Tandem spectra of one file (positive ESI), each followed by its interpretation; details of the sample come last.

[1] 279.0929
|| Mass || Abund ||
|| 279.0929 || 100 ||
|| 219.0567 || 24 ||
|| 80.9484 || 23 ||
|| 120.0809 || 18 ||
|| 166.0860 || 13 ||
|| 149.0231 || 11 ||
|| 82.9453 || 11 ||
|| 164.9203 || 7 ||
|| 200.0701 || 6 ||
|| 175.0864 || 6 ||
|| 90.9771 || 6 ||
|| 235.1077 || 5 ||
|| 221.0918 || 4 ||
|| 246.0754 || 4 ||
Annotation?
Low-mass fragments fit 120.0809 C8H10N+. Observed at 1.1 min.

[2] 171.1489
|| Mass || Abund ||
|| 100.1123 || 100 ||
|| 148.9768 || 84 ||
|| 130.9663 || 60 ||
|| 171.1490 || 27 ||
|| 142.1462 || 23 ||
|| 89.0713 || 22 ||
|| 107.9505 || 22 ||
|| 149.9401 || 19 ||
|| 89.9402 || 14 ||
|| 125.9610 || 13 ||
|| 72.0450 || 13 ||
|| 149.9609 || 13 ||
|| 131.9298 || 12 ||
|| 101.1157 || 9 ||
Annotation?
C9H19N2O+; most likely C9H18N2O as [M+H]+. No structure assigned. Much of the strong signal is not assigned to this ion. Observed at 1.0 min.

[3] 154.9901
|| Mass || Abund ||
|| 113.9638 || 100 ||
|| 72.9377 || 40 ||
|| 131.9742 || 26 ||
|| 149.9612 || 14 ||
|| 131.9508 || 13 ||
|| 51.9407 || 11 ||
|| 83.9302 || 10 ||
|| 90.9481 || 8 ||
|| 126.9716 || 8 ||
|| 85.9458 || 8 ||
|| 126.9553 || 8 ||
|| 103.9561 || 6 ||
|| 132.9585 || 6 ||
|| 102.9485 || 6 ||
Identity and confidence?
Likely inorganic or metal-containing ion. (p = 0.80). Observed at 1.1 min.

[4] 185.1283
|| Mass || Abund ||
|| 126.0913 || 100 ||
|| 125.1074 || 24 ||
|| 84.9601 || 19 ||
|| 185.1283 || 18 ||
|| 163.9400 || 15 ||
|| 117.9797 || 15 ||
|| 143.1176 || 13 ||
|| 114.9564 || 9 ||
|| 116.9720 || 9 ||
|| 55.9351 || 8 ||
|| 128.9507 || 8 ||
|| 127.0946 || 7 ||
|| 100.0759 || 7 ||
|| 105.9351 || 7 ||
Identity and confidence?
[M+H]+ of C9H16N2O2; best candidate, uncertain: N-[3-(2-oxopyrrolidin-1-yl)propyl]acetamide, CC(=O)NCCCN1CCCC1=O. (p = 0.50). Observed at 0.6 min.
Peak formulas, by exact mass: 100.0759 C5H10NO+ | 125.1074 C7H13N2+ | 126.0913 C7H12NO+ | 143.1176 C7H15N2O+ | 185.1283 C9H17N2O2+ (precursor)
Chance of each structure for C9H16N2O2 [M+H]+: N-[3-(2-oxopyrrolidin-1-yl)propyl]acetamide, CC(=O)NCCCN1CCCC1=O 0.50 | none of these 0.50

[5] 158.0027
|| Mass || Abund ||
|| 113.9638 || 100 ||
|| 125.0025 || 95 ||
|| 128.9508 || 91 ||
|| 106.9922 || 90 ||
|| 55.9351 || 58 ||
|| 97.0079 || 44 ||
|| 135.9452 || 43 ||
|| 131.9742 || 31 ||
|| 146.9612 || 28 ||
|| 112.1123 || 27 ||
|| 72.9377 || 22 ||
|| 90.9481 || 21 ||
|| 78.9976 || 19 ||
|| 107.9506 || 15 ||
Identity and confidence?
Likely inorganic or metal-containing ion. (p = 0.80). Observed at 1.1 min.

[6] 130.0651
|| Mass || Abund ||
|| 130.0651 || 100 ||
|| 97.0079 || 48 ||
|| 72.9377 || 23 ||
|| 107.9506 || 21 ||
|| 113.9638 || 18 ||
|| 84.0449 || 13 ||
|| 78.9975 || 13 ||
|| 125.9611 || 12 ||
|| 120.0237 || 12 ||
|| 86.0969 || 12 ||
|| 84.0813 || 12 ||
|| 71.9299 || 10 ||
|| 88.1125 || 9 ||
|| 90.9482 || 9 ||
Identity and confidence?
Tentative composition C9H8N+. May be an in-source fragment. Much of the strong signal is not assigned to this ion. Observed at 1.0 min.

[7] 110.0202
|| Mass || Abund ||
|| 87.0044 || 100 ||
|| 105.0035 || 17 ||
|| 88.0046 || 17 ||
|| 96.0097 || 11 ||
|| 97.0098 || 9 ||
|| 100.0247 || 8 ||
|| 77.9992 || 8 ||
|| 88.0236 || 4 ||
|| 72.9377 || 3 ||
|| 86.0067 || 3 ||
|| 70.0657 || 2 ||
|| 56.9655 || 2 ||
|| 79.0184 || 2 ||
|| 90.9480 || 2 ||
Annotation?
Reads as magnesium adduct ion (MgC2H4N3O+). (p = 0.91). Observed at 1.0 min.

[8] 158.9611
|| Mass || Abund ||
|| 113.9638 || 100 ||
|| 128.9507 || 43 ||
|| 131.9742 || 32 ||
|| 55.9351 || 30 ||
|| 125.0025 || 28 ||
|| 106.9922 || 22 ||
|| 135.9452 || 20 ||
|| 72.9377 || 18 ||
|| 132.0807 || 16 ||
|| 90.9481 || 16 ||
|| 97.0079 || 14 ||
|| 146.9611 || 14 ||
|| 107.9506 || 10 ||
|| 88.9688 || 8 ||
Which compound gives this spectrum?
Likely inorganic or metal-containing ion. (p = 0.80). Observed at 1.0 min.

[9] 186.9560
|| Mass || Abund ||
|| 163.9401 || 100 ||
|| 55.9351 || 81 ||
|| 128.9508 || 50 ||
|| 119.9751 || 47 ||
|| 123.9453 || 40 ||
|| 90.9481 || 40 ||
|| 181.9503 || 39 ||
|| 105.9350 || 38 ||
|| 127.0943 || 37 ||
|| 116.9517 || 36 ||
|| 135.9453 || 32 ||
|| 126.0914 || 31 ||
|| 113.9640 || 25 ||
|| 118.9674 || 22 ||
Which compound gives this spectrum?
Likely inorganic or metal-containing ion. (p = 0.80). Observed at 0.7 min.

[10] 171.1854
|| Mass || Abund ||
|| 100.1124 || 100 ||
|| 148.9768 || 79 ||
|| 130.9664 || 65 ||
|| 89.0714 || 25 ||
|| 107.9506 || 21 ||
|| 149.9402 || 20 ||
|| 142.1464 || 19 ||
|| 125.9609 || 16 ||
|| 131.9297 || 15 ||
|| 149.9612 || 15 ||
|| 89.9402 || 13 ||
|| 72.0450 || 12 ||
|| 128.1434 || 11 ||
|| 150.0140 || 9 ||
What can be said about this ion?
C10H23N2+; most likely C10H22N2 as [M+H]+. No structure assigned. Much of the strong signal is not assigned to this ion. Observed at 0.9 min.

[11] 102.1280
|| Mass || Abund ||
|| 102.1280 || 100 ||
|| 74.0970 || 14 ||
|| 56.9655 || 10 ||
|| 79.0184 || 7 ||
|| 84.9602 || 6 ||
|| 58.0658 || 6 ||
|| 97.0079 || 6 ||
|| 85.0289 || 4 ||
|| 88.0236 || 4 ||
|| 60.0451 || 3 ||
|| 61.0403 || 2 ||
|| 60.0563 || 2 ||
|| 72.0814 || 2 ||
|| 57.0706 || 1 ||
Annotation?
[M+H]+ of C6H15N; best candidate, uncertain: Triethylamine, CCN(CC)CC. Observed at 0.9 min.

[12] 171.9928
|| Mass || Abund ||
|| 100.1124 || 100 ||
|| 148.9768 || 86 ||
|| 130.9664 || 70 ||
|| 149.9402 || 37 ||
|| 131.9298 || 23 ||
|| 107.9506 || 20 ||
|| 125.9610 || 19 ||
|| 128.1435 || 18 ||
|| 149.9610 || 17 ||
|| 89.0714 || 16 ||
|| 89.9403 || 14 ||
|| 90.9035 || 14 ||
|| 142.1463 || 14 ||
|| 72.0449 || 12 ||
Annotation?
Likely inorganic or metal-containing ion. (p = 0.80). Observed at 0.6 min.

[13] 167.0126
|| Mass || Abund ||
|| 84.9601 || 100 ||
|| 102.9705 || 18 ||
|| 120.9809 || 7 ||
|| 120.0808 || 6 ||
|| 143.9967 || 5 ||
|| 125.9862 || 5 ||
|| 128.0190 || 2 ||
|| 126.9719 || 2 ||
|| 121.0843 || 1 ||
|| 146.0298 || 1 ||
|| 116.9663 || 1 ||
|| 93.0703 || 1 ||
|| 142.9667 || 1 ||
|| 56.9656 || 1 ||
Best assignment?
Likely inorganic or metal-containing ion. (p = 0.80). Observed at 0.8 min.

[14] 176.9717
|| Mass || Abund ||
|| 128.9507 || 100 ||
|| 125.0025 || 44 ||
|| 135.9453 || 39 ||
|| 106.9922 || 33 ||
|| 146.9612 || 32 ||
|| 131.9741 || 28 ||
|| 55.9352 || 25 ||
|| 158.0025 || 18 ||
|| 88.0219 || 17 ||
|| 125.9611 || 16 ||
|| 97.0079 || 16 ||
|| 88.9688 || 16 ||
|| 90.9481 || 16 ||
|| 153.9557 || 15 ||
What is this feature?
Likely inorganic or metal-containing ion. (p = 0.80). Observed at 1.1 min.

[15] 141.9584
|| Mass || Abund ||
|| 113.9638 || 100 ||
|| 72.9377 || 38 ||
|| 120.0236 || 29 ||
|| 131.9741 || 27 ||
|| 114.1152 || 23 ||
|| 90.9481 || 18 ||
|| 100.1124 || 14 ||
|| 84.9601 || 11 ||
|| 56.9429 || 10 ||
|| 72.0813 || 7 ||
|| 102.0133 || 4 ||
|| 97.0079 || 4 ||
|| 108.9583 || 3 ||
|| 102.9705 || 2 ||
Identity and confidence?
Likely inorganic or metal-containing ion. (p = 0.80). Observed at 1.1 min.

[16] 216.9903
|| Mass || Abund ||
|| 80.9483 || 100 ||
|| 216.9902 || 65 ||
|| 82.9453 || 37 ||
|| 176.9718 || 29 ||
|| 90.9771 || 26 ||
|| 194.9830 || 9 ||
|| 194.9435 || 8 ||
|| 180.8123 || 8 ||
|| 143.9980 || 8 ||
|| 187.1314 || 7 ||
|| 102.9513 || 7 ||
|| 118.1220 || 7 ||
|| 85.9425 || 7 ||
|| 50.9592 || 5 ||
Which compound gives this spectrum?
Likely inorganic or metal-containing ion. (p = 0.65). Observed at 0.9 min.

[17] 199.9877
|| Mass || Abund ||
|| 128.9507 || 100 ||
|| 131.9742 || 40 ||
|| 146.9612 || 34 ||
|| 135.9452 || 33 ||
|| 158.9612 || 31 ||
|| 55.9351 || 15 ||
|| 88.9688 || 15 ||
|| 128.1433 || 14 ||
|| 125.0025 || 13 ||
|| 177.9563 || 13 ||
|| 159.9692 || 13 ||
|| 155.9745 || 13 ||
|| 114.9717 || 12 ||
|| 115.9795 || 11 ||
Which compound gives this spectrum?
Likely inorganic or metal-containing ion. (p = 0.80). Observed at 0.7 min.

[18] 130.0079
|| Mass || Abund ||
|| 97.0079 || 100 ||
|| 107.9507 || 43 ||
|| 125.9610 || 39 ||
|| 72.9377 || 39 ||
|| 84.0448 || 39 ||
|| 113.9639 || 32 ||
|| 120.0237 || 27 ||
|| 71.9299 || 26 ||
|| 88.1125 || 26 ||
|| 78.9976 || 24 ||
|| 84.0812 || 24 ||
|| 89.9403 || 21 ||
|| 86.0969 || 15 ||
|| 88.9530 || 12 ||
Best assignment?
Unknown. Observed at 0.9 min.

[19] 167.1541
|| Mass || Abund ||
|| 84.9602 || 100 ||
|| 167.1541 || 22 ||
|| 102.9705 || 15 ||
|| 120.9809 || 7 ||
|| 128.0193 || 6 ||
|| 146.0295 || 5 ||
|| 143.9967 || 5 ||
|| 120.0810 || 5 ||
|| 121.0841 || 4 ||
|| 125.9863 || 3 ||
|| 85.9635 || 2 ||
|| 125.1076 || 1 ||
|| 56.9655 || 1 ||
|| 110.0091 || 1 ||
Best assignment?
Tentative composition C10H19N2+. This spectrum alone may not be enough to confirm it. Much of the strong signal is not assigned to this ion. Observed at 0.6 min.

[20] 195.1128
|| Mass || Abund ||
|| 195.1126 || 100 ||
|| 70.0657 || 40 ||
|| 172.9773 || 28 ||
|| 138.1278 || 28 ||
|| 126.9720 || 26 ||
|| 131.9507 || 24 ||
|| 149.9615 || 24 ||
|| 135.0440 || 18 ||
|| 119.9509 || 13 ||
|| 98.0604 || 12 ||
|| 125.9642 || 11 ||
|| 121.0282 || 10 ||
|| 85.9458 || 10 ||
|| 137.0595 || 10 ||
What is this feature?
Tentative composition C10H15N2O2+. Observed at 0.8 min.

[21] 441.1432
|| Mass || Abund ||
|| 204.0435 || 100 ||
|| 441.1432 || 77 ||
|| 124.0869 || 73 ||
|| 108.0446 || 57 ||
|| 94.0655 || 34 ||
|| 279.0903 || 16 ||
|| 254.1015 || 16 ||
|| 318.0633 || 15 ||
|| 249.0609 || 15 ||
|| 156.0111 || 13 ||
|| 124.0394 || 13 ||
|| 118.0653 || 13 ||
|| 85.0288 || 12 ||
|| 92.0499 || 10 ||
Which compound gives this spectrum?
[M+H]+ of C18H24N4O7S, probably Cc1cc(C)nc(NS(=O)(=O)c2ccc(NC3OC(CO)C(O)C(O)C3O)cc2)n1. Likely class: Benzene and substituted derivatives. (p = 0.72). Observed at 1.1 min.
Peak formulas, by exact mass: 85.0288 C4H5O2+ | 92.0499 C6H6N+ | 94.0655 C6H8N+ | 108.0446 C6H6NO+ | 118.0653 C8H8N+ | 124.0394 C6H6NO2+ | 124.0869 C6H10N3+ (piece *Nc1nc(C)cc(C)n1) | 156.0111 C6H6NO2S+ | 254.1015 C12H16NO5+ (piece *c1ccc(NC2OC(CO)C(O)C(O)C2O)cc1) | 279.0903 C12H15N4O2S+ (piece *Nc1ccc(S(=O)(=O)Nc2nc(C)cc(C)n2)cc1) | 318.0633 C12H16NO7S+ (piece *S(=O)(=O)c1ccc(NC2OC(CO)C(O)C(O)C2O)cc1) | 441.1432 C18H25N4O7S+ (precursor)
Chance of each structure for C18H24N4O7S [M+H]+: Cc1cc(C)nc(NS(=O)(=O)c2ccc(NC3OC(CO)C(O)C(O)C3O)cc2)n1 0.72 | none of these 0.28

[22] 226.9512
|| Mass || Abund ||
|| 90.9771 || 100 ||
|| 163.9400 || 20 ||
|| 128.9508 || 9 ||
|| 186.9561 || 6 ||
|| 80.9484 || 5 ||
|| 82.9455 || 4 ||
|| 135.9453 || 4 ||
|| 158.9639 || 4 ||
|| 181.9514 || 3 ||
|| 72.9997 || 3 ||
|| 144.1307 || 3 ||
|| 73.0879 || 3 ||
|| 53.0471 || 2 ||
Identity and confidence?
Likely inorganic or metal-containing ion. (p = 0.80). Observed at 1.2 min.

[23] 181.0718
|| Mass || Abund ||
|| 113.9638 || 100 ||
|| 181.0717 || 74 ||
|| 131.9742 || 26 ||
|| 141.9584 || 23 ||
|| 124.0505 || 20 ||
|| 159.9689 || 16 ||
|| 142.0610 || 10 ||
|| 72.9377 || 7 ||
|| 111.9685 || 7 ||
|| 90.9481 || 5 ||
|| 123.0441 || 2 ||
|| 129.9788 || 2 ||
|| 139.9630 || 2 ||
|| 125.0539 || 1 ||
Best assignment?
The ion is C7H9N4O2+. Much of the strong signal is not assigned to this ion. Observed at 1.0 min.

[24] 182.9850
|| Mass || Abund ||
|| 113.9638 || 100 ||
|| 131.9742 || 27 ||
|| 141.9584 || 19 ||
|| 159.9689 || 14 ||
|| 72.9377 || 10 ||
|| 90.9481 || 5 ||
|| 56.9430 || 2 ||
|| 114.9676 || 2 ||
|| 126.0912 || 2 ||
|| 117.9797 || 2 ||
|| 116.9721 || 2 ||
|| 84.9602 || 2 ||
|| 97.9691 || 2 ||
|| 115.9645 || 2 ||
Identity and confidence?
Likely inorganic or metal-containing ion. (p = 0.80). Observed at 0.7 min.

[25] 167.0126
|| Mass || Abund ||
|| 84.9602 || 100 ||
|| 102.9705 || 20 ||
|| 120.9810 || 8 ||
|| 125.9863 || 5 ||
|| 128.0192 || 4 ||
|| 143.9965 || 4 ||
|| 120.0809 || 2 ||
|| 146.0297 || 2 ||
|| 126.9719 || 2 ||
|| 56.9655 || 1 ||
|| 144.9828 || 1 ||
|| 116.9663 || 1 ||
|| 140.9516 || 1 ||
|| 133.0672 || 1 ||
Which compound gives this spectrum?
Likely inorganic or metal-containing ion. (p = 0.80). Observed at 1.1 min.

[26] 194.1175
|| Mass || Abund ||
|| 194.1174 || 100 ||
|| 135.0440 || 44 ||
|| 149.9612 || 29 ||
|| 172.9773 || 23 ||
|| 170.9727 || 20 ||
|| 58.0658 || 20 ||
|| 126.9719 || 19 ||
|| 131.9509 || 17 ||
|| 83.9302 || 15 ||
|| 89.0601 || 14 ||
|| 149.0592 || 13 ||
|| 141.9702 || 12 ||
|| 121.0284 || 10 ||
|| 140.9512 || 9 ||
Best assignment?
The ion is C11H16NO2+. A better scan would help confirm this. Observed at 1.0 min.

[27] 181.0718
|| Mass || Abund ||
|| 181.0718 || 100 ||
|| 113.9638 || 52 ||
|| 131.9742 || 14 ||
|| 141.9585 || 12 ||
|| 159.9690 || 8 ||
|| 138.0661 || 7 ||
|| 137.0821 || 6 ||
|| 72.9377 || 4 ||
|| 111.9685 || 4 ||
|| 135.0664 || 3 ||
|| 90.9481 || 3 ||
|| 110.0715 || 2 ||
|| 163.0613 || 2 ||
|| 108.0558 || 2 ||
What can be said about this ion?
The ion is C7H9N4O2+. Observed at 0.6 min.

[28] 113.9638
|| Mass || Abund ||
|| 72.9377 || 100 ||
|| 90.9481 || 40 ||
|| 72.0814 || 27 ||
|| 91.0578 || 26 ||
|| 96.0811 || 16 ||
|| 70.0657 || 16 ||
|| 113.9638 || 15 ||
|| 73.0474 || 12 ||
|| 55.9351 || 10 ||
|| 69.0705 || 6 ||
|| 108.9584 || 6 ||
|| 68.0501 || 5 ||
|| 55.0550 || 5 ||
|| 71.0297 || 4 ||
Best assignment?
Reads as iron adduct ion (FeC2H4NO+). (p = 0.97). Observed at 1.1 min.

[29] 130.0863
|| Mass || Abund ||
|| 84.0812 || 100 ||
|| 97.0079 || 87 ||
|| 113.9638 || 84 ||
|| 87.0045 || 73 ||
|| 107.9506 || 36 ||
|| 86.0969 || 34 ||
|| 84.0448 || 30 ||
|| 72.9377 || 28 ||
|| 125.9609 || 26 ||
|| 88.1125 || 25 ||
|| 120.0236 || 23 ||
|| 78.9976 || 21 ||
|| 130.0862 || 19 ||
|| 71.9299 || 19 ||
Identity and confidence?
C6H12NO2+; most likely C6H11NO2 as [M+H]+. No structure assigned. Much of the strong signal is not assigned to this ion. Observed at 0.7 min.

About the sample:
Organism or sample type: Homo sapiens
Mass spectrometer: Q Exactive
Study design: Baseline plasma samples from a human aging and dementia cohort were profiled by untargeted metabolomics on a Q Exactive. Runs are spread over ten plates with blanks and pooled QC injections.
Sample metadata: material: blood plasma
Title: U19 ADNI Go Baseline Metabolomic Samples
Tags: plasma
Accession: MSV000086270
